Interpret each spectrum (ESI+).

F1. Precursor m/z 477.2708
peak(95.0860, 0.097) [C7H11+]; peak(116.0698, 0.179) [C5H10NO2+]; peak(120.0822, 0.152); peak(121.1034, 0.175); peak(126.0218, 1.000); peak(131.0850, 0.187) [C10H11+]; peak(133.1022, 0.150); peak(135.1152, 0.173); peak(145.1015, 0.138) [C11H13+]; peak(147.1166, 0.256) [C11H15+]; peak(149.1306, 0.113); peak(151.1137, 0.103); peak(157.1022, 0.172); peak(159.1156, 0.396) [C12H15+]; peak(161.1340, 0.333); peak(173.1299, 0.175); peak(175.1124, 0.172) [C12H15O+]; peak(177.1249, 0.157) [C10H15N3+•]; peak(185.1303, 0.211); peak(187.1435, 0.540) [C9H19N2O2+]; peak(189.1253, 0.117) [C11H15N3+•]; peak(197.1294, 0.144) [C10H17N2O2+]; peak(199.1480, 0.142) [C15H19+]; peak(208.0624, 0.398) [C13H8N2O+•]; peak(209.1281, 0.121) [C11H17N2O2+]; peak(213.1604, 0.226) [C11H21N2O2+]; peak(215.1414, 0.119); peak(227.1447, 0.097); peak(241.1601, 0.100); peak(263.1479, 0.108); peak(300.1280, 0.102); peak(314.1417, 0.107) [C21H18N2O+•]; peak(319.2422, 0.311); peak(337.2513, 0.529) [C22H31N3+•]; peak(355.2603, 0.177); peak(462.2677, 0.148)
Annotation: C24H37N4O6+; most likely C24H36N4O6 as [M+H]+. No structure assigned. (p = 0.76). Retention time: 245 s.

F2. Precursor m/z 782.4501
peak(126.0245, 0.065); peak(460.2516, 0.047); peak(462.2637, 0.227); peak(463.2775, 0.068); peak(464.2655, 0.037); peak(478.2637, 0.103); peak(479.2609, 0.072) [C26H39O8+]; peak(480.2767, 1.000); peak(481.2844, 0.221); peak(482.2832, 0.079); peak(496.2723, 0.094); peak(497.2796, 0.033); peak(498.2882, 0.283); peak(499.2911, 0.093); peak(514.2837, 0.092) [C26H44NO7S+]; peak(516.2944, 0.140); peak(517.2935, 0.045) [C30H45O5S+]; peak(520.2772, 0.041); peak(521.2772, 0.035); peak(532.2939, 0.106) [C26H46NO8S+]; peak(533.3216, 0.087); peak(534.3337, 0.039); peak(536.2706, 0.094); peak(537.2662, 0.043) [C28H41O10+]; peak(538.2825, 0.450) [C28H44NO7S+]; peak(539.2878, 0.088)
Annotation: Tentative composition C41H68NO11S+. (p = 0.72). Retention time: 249 s.
Chance of each structure for C41H67NO11S [M+H]+: 0.15 CC(CCC(=O)NCCS(=O)(=O)O)C1CCC2C3C(OC4OC5OC6(C)CCC7C(C)CCC(C4C)C57OO6)CC4CC(O)CCC4(C)C3CC(O)C12C | 0.15 CC(CCC(=O)NCCS(=O)(=O)O)C1CCC2C3C(O)CC4CC(OC5OC6OC7(C)CCC8C(C)CCC(C5C)C68OO7)CCC4(C)C3CC(O)C12C | 0.13 CC(CCC(=O)NCCS(=O)(=O)O)C1CCC2C3C(O)C(O)C4CC(OC5OC6OC7(C)CCC8C(C)CCC(C5C)C68OO7)CCC4(C)C3CCC12C | 0.57 none of these

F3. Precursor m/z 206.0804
peak(83.0616, 0.041); peak(84.0821, 0.082); peak(91.0558, 0.164); peak(93.0464, 0.059); peak(103.0560, 0.042); peak(104.0497, 0.185) [C7H6N+]; peak(110.0722, 0.140); peak(117.0557, 0.047); peak(118.0640, 0.100) [C8H8N+]; peak(128.0495, 1.000) [C9H6N+]; peak(129.0518, 0.130); peak(132.0446, 0.273) [C8H6NO+]; peak(133.0476, 0.048); peak(146.0593, 0.661) [C9H8NO+]; peak(147.0632, 0.080)
Annotation: [M+H]+ of C11H11NO3; best candidate, uncertain: Methyl oxindole-3-acetate, COC(=O)CC1C(=O)Nc2ccccc21. (p = 0.65). Retention time: 231 s.
Chance of each structure for C11H11NO3 [M+H]+: 0.65 Methyl oxindole-3-acetate, COC(=O)CC1C(=O)Nc2ccccc21 | 0.04 2-(4-oxo-2,3-dihydro-1H-quinolin-2-yl)acetic acid, O=C(O)CC1CC(=O)c2ccccc2N1 | 0.31 none of these

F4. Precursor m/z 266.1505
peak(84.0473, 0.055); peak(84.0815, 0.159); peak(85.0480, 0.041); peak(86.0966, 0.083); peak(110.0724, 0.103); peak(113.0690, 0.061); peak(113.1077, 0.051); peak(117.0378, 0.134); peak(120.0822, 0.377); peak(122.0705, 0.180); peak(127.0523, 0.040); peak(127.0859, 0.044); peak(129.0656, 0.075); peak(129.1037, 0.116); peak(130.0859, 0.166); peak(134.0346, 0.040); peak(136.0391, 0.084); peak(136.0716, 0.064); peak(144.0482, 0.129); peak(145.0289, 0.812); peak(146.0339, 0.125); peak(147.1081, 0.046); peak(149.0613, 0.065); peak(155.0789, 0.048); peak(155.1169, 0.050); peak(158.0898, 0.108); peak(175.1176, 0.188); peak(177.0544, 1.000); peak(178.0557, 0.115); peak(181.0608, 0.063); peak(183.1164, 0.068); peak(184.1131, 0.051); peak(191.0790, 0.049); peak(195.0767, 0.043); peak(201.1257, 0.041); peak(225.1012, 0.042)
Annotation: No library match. No formula scored well. By mass alone: 122.0705 C6H8N3+, 113.1077 C6H13N2+, 86.0966 C5H12N+, 84.0815 C5H10N+. Often a marker: 84.0815 (lysine or pipecolate immonium); isomers are possible. Retention time: 206 s.

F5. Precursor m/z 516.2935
peak(110.0717, 0.240); peak(120.0808, 0.554) [C8H10N+]; peak(126.0216, 1.000); peak(129.1012, 0.112); peak(130.0884, 0.120); peak(135.1155, 0.091) [C10H15+]; peak(136.0738, 0.096); peak(145.0971, 0.378); peak(147.1143, 0.299); peak(159.1163, 0.218) [C12H15+]; peak(161.1313, 0.116) [C12H17+]; peak(171.1162, 0.099) [C13H15+]; peak(173.1277, 0.124); peak(175.1135, 0.203); peak(177.1259, 0.107) [C12H17O+]; peak(185.1302, 0.088); peak(187.1472, 0.104) [C14H19+]; peak(191.1135, 0.105); peak(199.1453, 0.113); peak(201.1230, 0.099); peak(208.0635, 0.226); peak(213.1623, 0.182) [C16H21+]; peak(223.1520, 0.099) [C10H23O5+]; peak(225.1620, 0.085) [C17H21+]; peak(319.2415, 0.125) [C24H31+]; peak(335.2358, 0.305) [C24H31O+]; peak(336.2392, 0.104); peak(337.2499, 0.388) [C24H33O+]; peak(353.2457, 0.241) [C24H33O2+]; peak(354.2531, 0.102) [C24H34O2+•]; peak(355.2580, 0.140); peak(371.2547, 0.111) [C24H35O3+]; peak(460.2450, 0.103); peak(462.2618, 0.292) [C29H36NO4+]; peak(463.2715, 0.099); peak(478.2636, 0.117)
Annotation: Tentative composition C29H42NO7+. Another ion of the same compound would help confirm this. (p = 0.70). Retention time: 257 s.

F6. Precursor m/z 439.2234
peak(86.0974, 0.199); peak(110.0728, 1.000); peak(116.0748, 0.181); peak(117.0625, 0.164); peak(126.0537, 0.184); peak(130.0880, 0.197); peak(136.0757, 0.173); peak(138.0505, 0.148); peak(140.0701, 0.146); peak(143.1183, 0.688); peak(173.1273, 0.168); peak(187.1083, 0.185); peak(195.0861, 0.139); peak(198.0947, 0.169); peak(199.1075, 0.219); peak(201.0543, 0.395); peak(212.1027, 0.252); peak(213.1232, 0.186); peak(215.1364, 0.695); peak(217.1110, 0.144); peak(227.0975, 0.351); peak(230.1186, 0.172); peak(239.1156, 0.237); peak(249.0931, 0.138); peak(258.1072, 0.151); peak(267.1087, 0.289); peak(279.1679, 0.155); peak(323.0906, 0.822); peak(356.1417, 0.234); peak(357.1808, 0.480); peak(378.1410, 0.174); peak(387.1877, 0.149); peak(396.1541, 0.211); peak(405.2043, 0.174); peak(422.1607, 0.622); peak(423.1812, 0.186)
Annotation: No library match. No formula scored well. By mass alone: 143.1183 C7H15N2O+, 86.0974 C5H12N+. Often a marker: 86.0974 (leucine or isoleucine immonium); isomers are possible. Retention time: 214 s.

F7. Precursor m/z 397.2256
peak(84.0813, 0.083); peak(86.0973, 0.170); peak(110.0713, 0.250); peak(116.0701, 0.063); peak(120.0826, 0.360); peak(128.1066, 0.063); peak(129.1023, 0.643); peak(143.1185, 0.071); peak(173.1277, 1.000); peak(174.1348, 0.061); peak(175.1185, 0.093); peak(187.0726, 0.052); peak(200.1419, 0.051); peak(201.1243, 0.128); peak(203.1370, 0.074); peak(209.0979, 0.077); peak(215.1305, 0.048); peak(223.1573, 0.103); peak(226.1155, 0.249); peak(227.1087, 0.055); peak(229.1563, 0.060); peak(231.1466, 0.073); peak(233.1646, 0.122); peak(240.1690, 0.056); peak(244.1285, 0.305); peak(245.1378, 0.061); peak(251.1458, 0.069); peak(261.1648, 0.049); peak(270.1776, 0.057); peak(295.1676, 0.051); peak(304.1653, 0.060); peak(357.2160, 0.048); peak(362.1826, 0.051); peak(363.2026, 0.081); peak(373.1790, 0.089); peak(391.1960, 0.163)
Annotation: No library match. No formula scored well. By mass alone: 143.1185 C7H15N2O+, 116.0701 C5H10NO2+, 86.0973 C5H12N+, 84.0813 C5H10N+. Often a marker: 86.0973 (leucine or isoleucine immonium); isomers are possible. Retention time: 258 s.

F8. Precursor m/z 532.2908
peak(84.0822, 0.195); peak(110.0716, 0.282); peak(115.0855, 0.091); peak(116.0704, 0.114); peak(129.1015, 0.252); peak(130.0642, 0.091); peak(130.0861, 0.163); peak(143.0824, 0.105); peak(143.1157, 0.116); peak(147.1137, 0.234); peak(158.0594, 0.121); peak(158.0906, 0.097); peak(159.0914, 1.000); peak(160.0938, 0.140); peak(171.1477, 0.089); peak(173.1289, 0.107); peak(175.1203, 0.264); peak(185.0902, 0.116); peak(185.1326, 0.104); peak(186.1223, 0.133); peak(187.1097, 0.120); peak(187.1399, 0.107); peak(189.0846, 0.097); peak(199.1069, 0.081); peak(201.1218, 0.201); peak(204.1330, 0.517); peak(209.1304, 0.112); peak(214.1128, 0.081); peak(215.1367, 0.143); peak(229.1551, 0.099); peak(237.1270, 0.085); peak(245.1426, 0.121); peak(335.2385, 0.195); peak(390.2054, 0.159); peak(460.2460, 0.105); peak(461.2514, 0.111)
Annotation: The ion is C26H46NO8S+. This scan alone may not settle the call. Some main peaks are unassigned, so the spectrum may be mixed. Retention time: 231 s.

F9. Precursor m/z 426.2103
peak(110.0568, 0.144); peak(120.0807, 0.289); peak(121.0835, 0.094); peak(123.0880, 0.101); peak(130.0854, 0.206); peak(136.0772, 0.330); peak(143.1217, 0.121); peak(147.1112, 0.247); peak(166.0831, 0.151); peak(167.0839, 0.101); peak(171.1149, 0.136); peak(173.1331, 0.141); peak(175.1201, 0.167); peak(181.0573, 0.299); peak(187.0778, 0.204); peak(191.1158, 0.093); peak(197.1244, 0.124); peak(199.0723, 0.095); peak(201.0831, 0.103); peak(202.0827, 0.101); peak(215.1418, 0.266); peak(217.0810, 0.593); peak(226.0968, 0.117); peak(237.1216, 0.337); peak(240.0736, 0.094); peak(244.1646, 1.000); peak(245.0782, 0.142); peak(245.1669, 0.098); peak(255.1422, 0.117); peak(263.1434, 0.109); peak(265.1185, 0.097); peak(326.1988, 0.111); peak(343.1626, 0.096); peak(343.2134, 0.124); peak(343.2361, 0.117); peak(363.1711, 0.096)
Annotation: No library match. No formula scored well. By mass alone: 173.1331 C13H17+, 120.0807 C8H10N+. Often a marker: 120.0807 (phenylalanine immonium); isomers are possible. Retention time: 210 s.

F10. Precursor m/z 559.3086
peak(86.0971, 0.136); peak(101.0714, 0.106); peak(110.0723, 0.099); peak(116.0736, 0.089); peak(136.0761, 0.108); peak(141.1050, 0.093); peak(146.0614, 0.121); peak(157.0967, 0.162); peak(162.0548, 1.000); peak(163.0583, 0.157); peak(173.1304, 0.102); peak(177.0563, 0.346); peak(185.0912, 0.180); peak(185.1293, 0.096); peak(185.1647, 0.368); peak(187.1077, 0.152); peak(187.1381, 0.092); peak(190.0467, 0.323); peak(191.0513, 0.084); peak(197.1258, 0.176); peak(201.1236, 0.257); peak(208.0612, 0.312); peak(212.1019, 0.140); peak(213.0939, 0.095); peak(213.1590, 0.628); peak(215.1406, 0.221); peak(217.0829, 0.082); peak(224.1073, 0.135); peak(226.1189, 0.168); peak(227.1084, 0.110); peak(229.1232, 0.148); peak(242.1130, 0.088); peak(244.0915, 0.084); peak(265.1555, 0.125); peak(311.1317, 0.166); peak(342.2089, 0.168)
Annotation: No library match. No formula scored well. By mass alone: 136.0761 C8H10NO+, 101.0714 C4H9N2O+, 86.0971 C5H12N+. Retention time: 218 s.

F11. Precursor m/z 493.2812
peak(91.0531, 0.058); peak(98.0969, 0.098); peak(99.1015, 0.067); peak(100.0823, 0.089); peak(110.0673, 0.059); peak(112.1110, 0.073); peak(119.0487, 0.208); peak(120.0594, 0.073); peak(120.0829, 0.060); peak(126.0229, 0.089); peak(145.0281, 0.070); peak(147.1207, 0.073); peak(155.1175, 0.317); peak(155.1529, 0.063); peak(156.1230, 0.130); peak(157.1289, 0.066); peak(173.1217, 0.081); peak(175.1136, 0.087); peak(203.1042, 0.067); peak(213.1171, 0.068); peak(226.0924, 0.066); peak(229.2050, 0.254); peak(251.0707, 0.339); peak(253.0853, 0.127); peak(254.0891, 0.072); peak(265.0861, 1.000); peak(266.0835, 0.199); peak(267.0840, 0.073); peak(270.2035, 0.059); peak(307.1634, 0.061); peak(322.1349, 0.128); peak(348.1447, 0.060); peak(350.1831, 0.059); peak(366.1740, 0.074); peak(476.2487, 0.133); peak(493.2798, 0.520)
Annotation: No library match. No formula scored well. By mass alone: 155.1529 C9H19N2+, 112.1110 C7H14N+, 98.0969 C6H12N+. Retention time: 239 s.

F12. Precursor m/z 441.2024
peak(110.0719, 0.104); peak(117.0343, 0.050) [C8H5O+]; peak(120.0815, 0.052) [C8H10N+]; peak(129.1030, 0.067) [C6H13N2O+]; peak(130.0866, 0.036); peak(136.0739, 0.052); peak(145.0282, 0.410) [C9H5O2+]; peak(146.0295, 0.056); peak(147.0420, 0.058); peak(149.0619, 0.060); peak(175.1165, 0.031); peak(177.0544, 1.000) [C10H9O3+ feruloyl acylium]; peak(178.0586, 0.086); peak(201.1230, 0.030)
Annotation: Likely Diferuloyl putrescine, COc1cc(C=CC(=O)NCCCCNC(=O)C=Cc2ccc(O)c(OC)c2)ccc1O (C24H28N2O6, [M+H]+). (p = 0.80). Retention time: 256 s.
Chance of each structure for C24H28N2O6 [M+H]+: 0.80 Diferuloyl putrescine, COc1cc(C=CC(=O)NCCCCNC(=O)C=Cc2ccc(O)c(OC)c2)ccc1O | 0.20 none of these

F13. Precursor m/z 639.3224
peak(116.0736, 0.106); peak(155.0759, 0.081); peak(158.0926, 0.100) [C6H12N3O2+]; peak(162.0569, 0.109); peak(177.0543, 0.079) [C10H9O3+]; peak(185.1617, 0.096); peak(186.0912, 0.089) [C12H12NO+]; peak(187.1084, 0.103) [C8H15N2O3+]; peak(187.1408, 0.080); peak(189.0321, 0.079); peak(190.1031, 0.107); peak(207.0645, 0.084); peak(211.1305, 0.086); peak(213.1254, 0.105); peak(215.1370, 0.115) [C10H19N2O3+]; peak(218.1052, 0.102) [C12H14N2O2+•]; peak(219.1342, 0.094) [C9H19N2O4+]; peak(227.1048, 0.088); peak(228.1357, 0.103); peak(230.0702, 0.083) [C15H8N3+]; peak(236.1122, 1.000) [C9H18NO6+]; peak(244.0927, 0.115) [C9H14N3O5+]; peak(244.1410, 0.079); peak(263.1364, 0.237); peak(265.1182, 0.081) [C13H17N2O4+]; peak(311.1742, 0.102) [C19H23N2O2+]; peak(314.1391, 0.089) [C18H20NO4+]; peak(328.1311, 0.082); peak(331.1604, 0.086); peak(349.1934, 0.277) [C27H25+]; peak(350.1979, 0.097); peak(365.1677, 0.090); peak(377.1896, 0.299); peak(524.2678, 0.110); peak(636.2738, 0.090); peak(639.3212, 0.085) [C30H47N4O11+ (precursor)]
Annotation: C30H47N4O11+; most likely C30H46N4O11 as [M+H]+. No structure assigned. This scan alone may not settle the call. (p = 0.77). Retention time: 221 s.
Chance of each structure for C30H46N4O11 [M+H]+: 0.07 CC(C)CC(NC(=O)C(NCC(=O)C(O)C(O)C(O)CO)C(C)O)C(=O)NC(Cc1ccccc1)C(=O)N1CCCC1C(=O)O (in silico) | 0.06 CCC(C)C(NC(=O)C(NCC(=O)C(O)C(O)C(O)CO)C(C)O)C(=O)NC(Cc1ccccc1)C(=O)N1CCCC1C(=O)O (in silico) | 0.87 none of these

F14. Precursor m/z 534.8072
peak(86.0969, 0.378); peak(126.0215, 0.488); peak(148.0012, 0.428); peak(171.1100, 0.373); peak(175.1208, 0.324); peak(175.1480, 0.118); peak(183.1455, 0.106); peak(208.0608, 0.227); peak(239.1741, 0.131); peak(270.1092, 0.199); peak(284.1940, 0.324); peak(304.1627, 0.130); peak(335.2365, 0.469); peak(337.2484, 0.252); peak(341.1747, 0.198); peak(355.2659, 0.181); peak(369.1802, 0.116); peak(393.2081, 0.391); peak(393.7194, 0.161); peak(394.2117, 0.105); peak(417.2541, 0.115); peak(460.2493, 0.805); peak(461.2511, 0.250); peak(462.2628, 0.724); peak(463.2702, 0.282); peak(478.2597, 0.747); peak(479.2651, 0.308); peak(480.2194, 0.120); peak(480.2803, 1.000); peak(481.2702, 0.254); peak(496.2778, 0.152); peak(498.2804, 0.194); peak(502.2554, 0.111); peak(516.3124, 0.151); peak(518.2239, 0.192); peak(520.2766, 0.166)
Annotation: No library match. No formula scored well. By mass alone: 86.0969 C5H12N+. Often a marker: 86.0969 (leucine or isoleucine immonium); isomers are possible. Retention time: 253 s.

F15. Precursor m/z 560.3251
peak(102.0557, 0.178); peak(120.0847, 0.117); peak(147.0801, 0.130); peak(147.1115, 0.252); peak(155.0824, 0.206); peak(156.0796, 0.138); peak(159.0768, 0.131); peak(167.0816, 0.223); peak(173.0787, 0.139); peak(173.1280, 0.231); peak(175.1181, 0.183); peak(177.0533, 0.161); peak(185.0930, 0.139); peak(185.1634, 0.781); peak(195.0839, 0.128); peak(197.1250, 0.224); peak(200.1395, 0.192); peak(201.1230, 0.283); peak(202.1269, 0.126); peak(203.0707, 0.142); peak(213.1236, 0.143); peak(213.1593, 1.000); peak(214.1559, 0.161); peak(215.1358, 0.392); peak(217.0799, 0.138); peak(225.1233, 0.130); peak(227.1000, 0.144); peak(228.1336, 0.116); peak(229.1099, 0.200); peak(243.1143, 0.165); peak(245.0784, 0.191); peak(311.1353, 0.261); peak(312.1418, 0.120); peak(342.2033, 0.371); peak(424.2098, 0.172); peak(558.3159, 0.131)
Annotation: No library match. No formula scored well. By mass alone: 147.1115 C6H15N2O2+, 102.0557 C4H8NO2+. Retention time: 214 s.

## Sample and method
Organism: Mus musculus
Mass spectrometer: maXis
Study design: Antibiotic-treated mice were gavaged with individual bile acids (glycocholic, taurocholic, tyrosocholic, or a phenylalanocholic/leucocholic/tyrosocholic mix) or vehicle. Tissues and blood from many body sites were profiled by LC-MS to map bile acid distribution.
Extract: methanol-water (7:3)
Treatment: gavage of Taurocholic acid
Material: ileum
Health: healthy
Method: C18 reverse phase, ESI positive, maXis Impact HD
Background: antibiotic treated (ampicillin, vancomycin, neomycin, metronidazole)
Project: Antibiotic Mice All Tissue
Accession: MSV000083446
